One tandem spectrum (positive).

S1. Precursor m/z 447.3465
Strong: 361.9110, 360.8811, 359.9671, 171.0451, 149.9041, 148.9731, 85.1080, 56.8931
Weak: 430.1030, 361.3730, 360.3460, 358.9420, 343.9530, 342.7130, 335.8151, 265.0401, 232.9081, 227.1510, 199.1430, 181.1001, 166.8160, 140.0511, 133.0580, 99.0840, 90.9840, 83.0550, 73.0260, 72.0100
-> Tentative composition C28H47O4+. Much of the strong signal is not assigned to this ion. It comes off at 26.1 min.

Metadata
Source: Homo sapiens
Instrument: Orbitrap Eclipse
Material: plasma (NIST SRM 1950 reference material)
Method: MS/MS in quadrupole linear ion trap
Study: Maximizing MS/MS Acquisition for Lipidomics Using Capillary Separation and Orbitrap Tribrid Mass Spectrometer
Tags: lipidomics, nanoLC, tribrid instrument
